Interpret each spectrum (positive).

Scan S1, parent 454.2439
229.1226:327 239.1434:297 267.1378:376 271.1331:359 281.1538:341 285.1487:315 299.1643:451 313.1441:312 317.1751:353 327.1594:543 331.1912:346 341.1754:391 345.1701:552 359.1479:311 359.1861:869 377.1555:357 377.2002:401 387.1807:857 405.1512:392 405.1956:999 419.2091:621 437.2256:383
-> Ion C23H36NO8+, likely [M+NH4]+ of C23H32O8; structure open. It comes off at 540 s.

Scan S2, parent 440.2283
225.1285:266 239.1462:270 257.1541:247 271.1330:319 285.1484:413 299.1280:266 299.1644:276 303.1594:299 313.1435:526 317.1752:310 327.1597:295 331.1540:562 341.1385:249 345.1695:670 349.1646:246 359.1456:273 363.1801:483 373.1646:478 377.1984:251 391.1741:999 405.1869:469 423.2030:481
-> Ion C22H34NO8+, likely [M+NH4]+ of C22H30O8; structure open. Confidence 0.97. It comes off at 541 s.
Peak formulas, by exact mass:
  m/z 423.2030 C22H31O8+ loss of NH3
  m/z 373.1646 C21H25O6+ loss of CH9NO2
  m/z 363.1801 C20H27O6+ loss of C2H7NO2
  m/z 349.1646 C19H25O6+ loss of C3H9NO2
  m/z 345.1695 C20H25O5+ loss of C2H9NO3
  m/z 341.1385 C20H21O5+ loss of C2H13NO3
  m/z 331.1540 C19H23O5+ loss of C3H11NO3
  m/z 327.1597 C20H23O4+ loss of C2H11NO4
  m/z 317.1752 C19H25O4+ loss of C3H9NO4
  m/z 313.1435 C19H21O4+ loss of C3H13NO4
  m/z 303.1594 C18H23O4+ loss of C4H11NO4
  m/z 299.1644 C19H23O3+ loss of C3H11NO5
  m/z 257.1541 C17H21O2+ loss of C5H13NO6
  m/z 225.1285 C16H17O+

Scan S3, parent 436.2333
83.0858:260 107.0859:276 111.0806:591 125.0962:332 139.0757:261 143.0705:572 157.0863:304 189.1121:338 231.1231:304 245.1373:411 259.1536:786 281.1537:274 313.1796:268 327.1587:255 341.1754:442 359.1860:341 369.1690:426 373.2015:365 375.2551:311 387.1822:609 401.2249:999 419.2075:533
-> Ion C23H34NO7+, likely [M+NH4]+ of C23H30O7; structure open. Confidence 0.72. It comes off at 545 s.
Peak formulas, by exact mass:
  m/z 419.2075 C23H31O7+ loss of NH3
  m/z 373.2015 C22H29O5+ loss of CH5NO2
  m/z 369.1690 C22H25O5+ loss of CH9NO2
  m/z 359.1860 C21H27O5+ loss of C2H7NO2
  m/z 341.1754 C21H25O4+ loss of C2H9NO3
  m/z 327.1587 C20H23O4+ loss of C3H11NO3
  m/z 313.1796 C20H25O3+ loss of C3H9NO4
  m/z 259.1536 C13H23O5+ loss of C10H11NO2
  m/z 231.1231 C11H19O5+
  m/z 189.1121 C9H17O4+
  m/z 157.0863 C8H13O3+
  m/z 143.0705 C7H11O3+
  m/z 139.0757 C8H11O2+
  m/z 125.0962 C8H13O+
  m/z 111.0806 C7H11O+
  m/z 107.0859 C8H11+
  m/z 83.0858 C6H11+

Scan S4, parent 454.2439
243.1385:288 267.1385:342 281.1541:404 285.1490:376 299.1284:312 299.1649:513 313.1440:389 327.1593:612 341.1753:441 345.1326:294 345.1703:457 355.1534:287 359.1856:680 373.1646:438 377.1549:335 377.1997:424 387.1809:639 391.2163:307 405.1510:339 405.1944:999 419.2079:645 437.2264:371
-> The ion is C23H36NO8+. Confidence 0.99. It comes off at 547 s.
Peak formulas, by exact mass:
  m/z 419.2079 C23H31O7+ loss of H2O + NH3
  m/z 387.1809 C22H27O6+ loss of CH9NO2
  m/z 373.1646 C21H25O6+ loss of C2H11NO2
  m/z 359.1856 C21H27O5+ loss of C2H9NO3
  m/z 355.1534 C21H23O5+ loss of C2H13NO3
  m/z 345.1703 C20H25O5+ loss of C3H11NO3
  m/z 341.1753 C21H25O4+ loss of C2H11NO4
  m/z 327.1593 C20H23O4+ loss of C3H13NO4
  m/z 243.1385 C16H19O2+

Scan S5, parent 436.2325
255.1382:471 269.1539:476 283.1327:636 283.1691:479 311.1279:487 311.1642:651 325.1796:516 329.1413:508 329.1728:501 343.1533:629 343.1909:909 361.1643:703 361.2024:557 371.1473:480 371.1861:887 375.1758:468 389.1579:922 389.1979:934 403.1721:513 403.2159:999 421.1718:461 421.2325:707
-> Best ion formula, uncertain: C23H34NO7+. This ion alone may not settle the call. Confidence 0.74. It comes off at 551 s.
Peak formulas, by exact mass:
  m/z 371.1861 C22H27O5+ loss of CH7NO2
  m/z 361.2024 C21H29O5+ loss of C2H5NO2
  m/z 361.1643 C20H25O6+ loss of C3H9NO
  m/z 343.1909 C21H27O4+ loss of C2H7NO3
  m/z 343.1533 C20H23O5+ loss of C3H11NO2
  m/z 325.1796 C21H25O3+ loss of C2H9NO4
  m/z 311.1642 C20H23O3+ loss of C3H11NO4
  m/z 283.1691 C19H23O2+ loss of C4H11NO5
  m/z 269.1539 C18H21O2+ loss of C5H13NO5
  m/z 255.1382 C17H19O2+ loss of C6H15NO5

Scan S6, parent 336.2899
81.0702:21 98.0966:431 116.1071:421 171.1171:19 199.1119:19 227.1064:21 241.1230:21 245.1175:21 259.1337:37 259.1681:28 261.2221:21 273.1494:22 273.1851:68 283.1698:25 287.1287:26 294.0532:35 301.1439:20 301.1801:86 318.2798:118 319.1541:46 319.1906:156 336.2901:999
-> Neutral losses: H2O to 318.2798. Low-mass fragments fit 116.1071 C6H14NO+, 98.0966 C6H12N+. Formula: undetermined. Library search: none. It comes off at 555 s.

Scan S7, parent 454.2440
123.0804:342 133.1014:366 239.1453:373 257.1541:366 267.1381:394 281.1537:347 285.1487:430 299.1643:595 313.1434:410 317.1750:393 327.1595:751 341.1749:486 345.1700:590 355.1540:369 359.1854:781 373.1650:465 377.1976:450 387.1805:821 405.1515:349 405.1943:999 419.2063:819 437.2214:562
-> Ion C23H36NO8+, likely [M+NH4]+ of C23H32O8; structure open. Confidence 0.97. It comes off at 556 s.
Peak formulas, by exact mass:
  m/z 419.2063 C23H31O7+ loss of H2O + NH3
  m/z 387.1805 C22H27O6+ loss of CH9NO2
  m/z 373.1650 C21H25O6+ loss of C2H11NO2
  m/z 359.1854 C21H27O5+ loss of C2H9NO3
  m/z 355.1540 C21H23O5+ loss of C2H13NO3
  m/z 345.1700 C20H25O5+ loss of C3H11NO3
  m/z 341.1749 C21H25O4+ loss of C2H11NO4
  m/z 327.1595 C20H23O4+ loss of C3H13NO4
  m/z 317.1750 C19H25O4+ loss of C4H11NO4
  m/z 257.1541 C17H21O2+ loss of C6H15NO6
  m/z 133.1014 C10H13+
  m/z 123.0804 C8H11O+

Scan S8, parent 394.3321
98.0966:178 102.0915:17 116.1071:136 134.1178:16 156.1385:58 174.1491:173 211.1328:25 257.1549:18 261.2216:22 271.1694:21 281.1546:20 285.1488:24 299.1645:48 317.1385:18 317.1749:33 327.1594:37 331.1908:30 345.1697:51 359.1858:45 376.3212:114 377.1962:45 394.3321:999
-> Ion C24H44NO3+, likely [M+H]+ of C24H43NO3; structure open. Confidence 0.82. It comes off at 556 s.
Peak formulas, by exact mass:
  m/z 394.3321 C24H44NO3+ precursor
  m/z 376.3212 C24H42NO2+ loss of H2O
  m/z 261.2216 C18H29O+ loss of C6H15NO2
  m/z 211.1328 C12H19O3+ loss of C12H25N
  m/z 174.1491 C9H20NO2+
  m/z 156.1385 C9H18NO+
  m/z 134.1178 C6H16NO2+
  m/z 116.1071 C6H14NO+
  m/z 102.0915 C5H12NO+
  m/z 98.0966 C6H12N+

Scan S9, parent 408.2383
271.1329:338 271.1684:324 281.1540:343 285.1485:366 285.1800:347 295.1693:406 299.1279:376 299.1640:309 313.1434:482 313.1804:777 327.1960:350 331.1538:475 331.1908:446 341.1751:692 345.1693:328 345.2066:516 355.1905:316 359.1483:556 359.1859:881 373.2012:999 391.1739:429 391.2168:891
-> [M+NH4]+ of C22H30O6; a weak lead is COc1c(C(C)C)c(O)c(O)c2c1C(OC)C1OC(=O)C23CCCC(C)(C)C13 or something close to it. Confidence 0.52. It comes off at 561 s.
Peak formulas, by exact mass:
  m/z 373.2012 C22H29O5+ loss of H2O + NH3
  m/z 359.1859 C21H27O5+ loss of CH7NO
  m/z 355.1905 C22H27O4+ loss of 2 H2O + NH3
  m/z 345.2066 C21H29O4+ loss of CH5NO2
  m/z 345.1693 C20H25O5+ loss of C2H9NO
  m/z 341.1751 C21H25O4+ loss of CH9NO2
  m/z 331.1908 C20H27O4+ loss of C2H7NO2
  m/z 331.1538 C19H23O5+ loss of C3H11NO
  m/z 327.1960 C21H27O3+ loss of CH7NO3
  m/z 313.1804 C20H25O3+ loss of C2H9NO3
  m/z 313.1434 C19H21O4+ loss of C3H13NO2
  m/z 299.1640 C19H23O3+ loss of C3H11NO3
  m/z 295.1693 C20H23O2+ loss of C2H11NO4
  m/z 281.1540 C19H21O2+ loss of C3H13NO4

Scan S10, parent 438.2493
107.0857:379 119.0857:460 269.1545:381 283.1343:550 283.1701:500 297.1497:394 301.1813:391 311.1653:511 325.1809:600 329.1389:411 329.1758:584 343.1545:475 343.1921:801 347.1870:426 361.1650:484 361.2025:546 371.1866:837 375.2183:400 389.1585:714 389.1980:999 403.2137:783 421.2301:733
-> Ion C23H36NO7+, likely [M+NH4]+ of C23H32O7; structure open. It comes off at 566 s.

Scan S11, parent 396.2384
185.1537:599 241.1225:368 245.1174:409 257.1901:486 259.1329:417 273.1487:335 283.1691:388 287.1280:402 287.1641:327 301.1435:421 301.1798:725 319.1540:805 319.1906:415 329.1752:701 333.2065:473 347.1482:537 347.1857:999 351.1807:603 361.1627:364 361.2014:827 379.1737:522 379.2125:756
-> Neutral losses: NH3 to 379.2125, H2O + NH3 to 361.2014, C2H7N to 351.1807. Tentative formulas, best first: C21H34NO6+, score 0.75. If right, neutral C21H30O6, [M+NH4]+. Under C21H34NO6+: peaks explained: 379.2125 C21H31O6+, 361.2014 C21H29O5+, 351.1807 C19H27O6+, 347.1857 C20H27O5+, 333.2065 C20H29O4+, 329.1752 C20H25O4+, 319.1906 C19H27O4+, 319.1540 C18H23O5+, 301.1798 C19H25O3+, 301.1435 C18H21O4+, 287.1641 C18H23O3+, 283.1691 C19H23O2+, 257.1901 C18H25O+, 185.1537 C11H21O2+. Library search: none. It comes off at 566 s.

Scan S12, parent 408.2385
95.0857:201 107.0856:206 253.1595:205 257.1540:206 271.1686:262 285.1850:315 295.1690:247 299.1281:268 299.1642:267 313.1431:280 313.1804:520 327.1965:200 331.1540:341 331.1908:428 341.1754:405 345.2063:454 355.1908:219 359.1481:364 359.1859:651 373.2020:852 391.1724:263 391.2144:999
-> The ion is C22H34NO6+. Confidence 1.00. It comes off at 569 s.
Peak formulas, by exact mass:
  m/z 373.2020 C22H29O5+ loss of H2O + NH3
  m/z 359.1859 C21H27O5+ loss of CH7NO
  m/z 355.1908 C22H27O4+ loss of 2 H2O + NH3
  m/z 345.2063 C21H29O4+ loss of CH5NO2
  m/z 341.1754 C21H25O4+ loss of CH9NO2
  m/z 331.1908 C20H27O4+ loss of C2H7NO2
  m/z 331.1540 C19H23O5+ loss of C3H11NO
  m/z 327.1965 C21H27O3+ loss of CH7NO3
  m/z 313.1804 C20H25O3+ loss of C2H9NO3
  m/z 313.1431 C19H21O4+ loss of C3H13NO2
  m/z 299.1642 C19H23O3+ loss of C3H11NO3
  m/z 295.1690 C20H23O2+ loss of C2H11NO4
  m/z 285.1850 C19H25O2+ loss of C3H9NO4
  m/z 271.1686 C18H23O2+ loss of C4H11NO4
  m/z 257.1540 C17H21O2+ loss of C5H13NO4
  m/z 107.0856 C8H11+
  m/z 95.0857 C7H11+

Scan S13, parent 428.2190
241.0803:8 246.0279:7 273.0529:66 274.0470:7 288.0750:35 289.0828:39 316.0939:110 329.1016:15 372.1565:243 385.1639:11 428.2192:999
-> Neutral losses: C4H8 to 372.1565. Tentative formulas, best first: C24H34N3S2+, score 0.61. If right, neutral C24H33N3S2, [M+H]+. Under C24H34N3S2+: main product ions: 372.1565 C20H26N3S2+, 316.0939 C16H18N3S2+, 289.0828 C15H17N2S2+. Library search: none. It comes off at 573 s.

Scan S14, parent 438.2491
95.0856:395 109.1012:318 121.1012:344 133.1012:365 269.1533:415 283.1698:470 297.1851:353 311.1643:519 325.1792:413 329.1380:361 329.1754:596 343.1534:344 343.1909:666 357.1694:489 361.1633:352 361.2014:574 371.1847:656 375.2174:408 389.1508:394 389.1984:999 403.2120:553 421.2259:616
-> Ion C23H36NO7+, likely [M+NH4]+ of C23H32O7; structure open. Confidence 0.95. It comes off at 578 s.
Peak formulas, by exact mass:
  m/z 403.2120 C23H31O6+ loss of H2O + NH3
  m/z 375.2174 C22H31O5+ loss of CH5NO2
  m/z 371.1847 C22H27O5+ loss of CH9NO2
  m/z 361.2014 C21H29O5+ loss of C2H7NO2
  m/z 357.1694 C21H25O5+ loss of C2H11NO2
  m/z 343.1909 C21H27O4+ loss of C2H9NO3
  m/z 343.1534 C20H23O5+ loss of C3H13NO2
  m/z 329.1754 C20H25O4+ loss of C3H11NO3
  m/z 325.1792 C21H25O3+ loss of C2H11NO4
  m/z 311.1643 C20H23O3+ loss of C3H13NO4
  m/z 297.1851 C20H25O2+ loss of C3H11NO5
  m/z 133.1012 C10H13+
  m/z 121.1012 C9H13+
  m/z 109.1012 C8H13+
  m/z 95.0856 C7H11+

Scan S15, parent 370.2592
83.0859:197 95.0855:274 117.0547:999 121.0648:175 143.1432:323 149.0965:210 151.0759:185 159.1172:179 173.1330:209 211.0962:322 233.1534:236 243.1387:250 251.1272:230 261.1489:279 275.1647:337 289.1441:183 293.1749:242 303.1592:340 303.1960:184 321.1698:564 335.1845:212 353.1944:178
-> Best ion formula, uncertain: C20H36NO5+. Confidence 0.88. It comes off at 588 s.
Peak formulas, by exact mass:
  m/z 303.1960 C19H27O3+ loss of CH9NO2
  m/z 293.1749 C17H25O4+ loss of C3H11NO
  m/z 275.1647 C17H23O3+ loss of C3H13NO2
  m/z 211.0962 C11H15O4+ loss of C9H21NO
  m/z 173.1330 C13H17+ loss of C7H19NO5
  m/z 159.1172 C12H15+
  m/z 151.0759 C9H11O2+
  m/z 149.0965 C10H13O+
  m/z 143.1432 C9H19O+
  m/z 121.0648 C8H9O+
  m/z 117.0547 C5H9O3+
  m/z 95.0855 C7H11+
  m/z 83.0859 C6H11+

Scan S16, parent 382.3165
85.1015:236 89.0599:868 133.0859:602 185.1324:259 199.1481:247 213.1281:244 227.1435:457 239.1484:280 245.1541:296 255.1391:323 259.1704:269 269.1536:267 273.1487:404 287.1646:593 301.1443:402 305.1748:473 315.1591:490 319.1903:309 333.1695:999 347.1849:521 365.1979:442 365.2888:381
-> Ion C19H44NO6+, likely [M+NH4]+ of C19H40O6; structure open. Much of the strong signal is not assigned to this ion. It comes off at 588 s.

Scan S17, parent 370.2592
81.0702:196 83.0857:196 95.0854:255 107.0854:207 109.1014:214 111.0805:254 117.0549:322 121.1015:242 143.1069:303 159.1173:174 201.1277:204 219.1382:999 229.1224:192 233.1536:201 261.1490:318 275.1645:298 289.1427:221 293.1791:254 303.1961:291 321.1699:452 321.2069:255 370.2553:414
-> Ion C20H36NO5+, likely [M+NH4]+ of C20H32O5; structure open. Confidence 0.82. It comes off at 596 s.
Peak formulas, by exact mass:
  m/z 370.2553 C20H36NO5+ precursor
  m/z 321.2069 C19H29O4+ loss of CH7NO
  m/z 303.1961 C19H27O3+ loss of CH9NO2
  m/z 275.1645 C17H23O3+ loss of C3H13NO2
  m/z 201.1277 C14H17O+ loss of C6H19NO4
  m/z 159.1173 C12H15+
  m/z 143.1069 C8H15O2+
  m/z 121.1015 C9H13+
  m/z 117.0549 C5H9O3+
  m/z 111.0805 C7H11O+
  m/z 109.1014 C8H13+
  m/z 107.0854 C8H11+
  m/z 95.0854 C7H11+
  m/z 83.0857 C6H11+
  m/z 81.0702 C6H9+

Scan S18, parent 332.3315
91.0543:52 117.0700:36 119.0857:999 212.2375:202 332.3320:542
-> [M]+ of C23H42N; probably dodecyl-[(4-ethylphenyl)methyl]-dimethylazanium, CCCCCCCCCCCC[N+](C)(C)Cc1ccc(CC)cc1 or a near isomer. Class: Benzene and substituted derivatives. Confidence 0.72. It comes off at 597 s.
Peak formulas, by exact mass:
  m/z 332.3320 C23H42N+ precursor
  m/z 212.2375 C14H30N+ loss of C9H12
  m/z 119.0857 C9H11+
  m/z 91.0543 C7H7+
Candidates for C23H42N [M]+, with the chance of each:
  dodecyl-[(4-ethylphenyl)methyl]-dimethylazanium, CCCCCCCCCCCC[N+](C)(C)Cc1ccc(CC)cc1 0.72
  something else 0.28

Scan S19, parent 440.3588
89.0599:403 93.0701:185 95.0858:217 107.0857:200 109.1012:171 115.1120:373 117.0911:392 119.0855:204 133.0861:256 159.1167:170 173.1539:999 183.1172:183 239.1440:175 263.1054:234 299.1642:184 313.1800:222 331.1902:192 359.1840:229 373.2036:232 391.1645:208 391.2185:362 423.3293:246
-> Ion C22H50NO7+, likely [M+NH4]+ of C22H46O7; structure open. A better scan would help confirm this. Confidence 0.91. It comes off at 600 s.
Peak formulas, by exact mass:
  m/z 183.1172 C14H15+
  m/z 173.1539 C10H21O2+
  m/z 159.1167 C12H15+
  m/z 133.0861 C6H13O3+
  m/z 119.0855 C9H11+
  m/z 117.0911 C6H13O2+
  m/z 115.1120 C7H15O+
  m/z 109.1012 C8H13+
  m/z 107.0857 C8H11+
  m/z 95.0858 C7H11+
  m/z 93.0701 C7H9+
  m/z 89.0599 C4H9O2+

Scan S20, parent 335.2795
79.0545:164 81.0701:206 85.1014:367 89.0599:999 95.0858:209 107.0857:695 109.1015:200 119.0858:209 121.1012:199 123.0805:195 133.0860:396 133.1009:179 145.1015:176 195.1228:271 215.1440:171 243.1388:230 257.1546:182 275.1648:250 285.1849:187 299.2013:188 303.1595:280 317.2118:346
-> Ion C18H39O5+, likely [M+H]+ of C18H38O5; structure open. A better scan would help confirm this. Confidence 0.92. It comes off at 605 s.
Peak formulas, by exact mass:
  m/z 195.1228 C8H19O5+ loss of C10H20
  m/z 145.1015 C11H13+ loss of C7H26O5
  m/z 133.1009 C10H13+
  m/z 123.0805 C8H11O+
  m/z 121.1012 C9H13+
  m/z 119.0858 C9H11+
  m/z 109.1015 C8H13+
  m/z 107.0857 C8H11+
  m/z 95.0858 C7H11+
  m/z 85.1014 C6H13+
  m/z 81.0701 C6H9+
  m/z 79.0545 C6H7+
Candidates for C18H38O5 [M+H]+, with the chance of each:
  2-[2-[2-(2-decoxyethoxy)ethoxy]ethoxy]ethanol, CCCCCCCCCCOCCOCCOCCOCCO 0.30
  2-[2-[2-[2-(3-methylnonoxy)ethoxy]ethoxy]ethoxy]ethanol, CCCCCCC(C)CCOCCOCCOCCOCCO 0.07
  2-[2-[2-[2-(8-methylnonoxy)ethoxy]ethoxy]ethoxy]ethanol, CC(C)CCCCCCCOCCOCCOCCOCCO 0.05
  2-[2-[2-[2-(7-methylnonoxy)ethoxy]ethoxy]ethoxy]ethanol, CCC(C)CCCCCCOCCOCCOCCOCCO 0.03
  something else 0.55

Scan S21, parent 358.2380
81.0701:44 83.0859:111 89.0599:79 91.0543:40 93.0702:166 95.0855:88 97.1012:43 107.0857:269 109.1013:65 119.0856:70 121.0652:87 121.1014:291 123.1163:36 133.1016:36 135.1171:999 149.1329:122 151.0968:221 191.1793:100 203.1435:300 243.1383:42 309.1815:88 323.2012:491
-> Ion C22H32NO3+, likely [M+NH4]+ of C22H28O3; structure open. Confidence 0.71. It comes off at 633 s.
Peak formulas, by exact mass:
  m/z 323.2012 C22H27O2+ loss of H2O + NH3
  m/z 243.1383 C16H19O2+ loss of C6H13NO
  m/z 203.1435 C14H19O+ loss of C8H13NO2
  m/z 191.1793 C14H23+ loss of C8H9NO3
  m/z 149.1329 C11H17+
  m/z 135.1171 C10H15+
  m/z 121.1014 C9H13+
  m/z 121.0652 C8H9O+
  m/z 119.0856 C9H11+
  m/z 109.1013 C8H13+
  m/z 107.0857 C8H11+
  m/z 97.1012 C7H13+
  m/z 95.0855 C7H11+
  m/z 93.0702 C7H9+
  m/z 83.0859 C6H11+
  m/z 81.0701 C6H9+

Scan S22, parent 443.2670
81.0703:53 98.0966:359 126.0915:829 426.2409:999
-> Neutral losses: NH3 to 426.2409. Tentative formulas, best first: C27H36N2NaO2+, score 0.56. If right, neutral C27H36N2O2, [M+Na]+. Under C27H36N2NaO2+: peaks explained: 426.2409 C27H33NNaO2+, 126.0915 C7H12NO+, 98.0966 C6H12N+, 81.0703 C6H9+. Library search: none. It comes off at 640 s.

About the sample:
Source given for the study: Ocean Environmental Samples
Mass spectrometer: Q Exactive
Method: Q Exactive LC-MS
Dataset: 220420 PlumesBlooms EnvMetabOrbi
Repository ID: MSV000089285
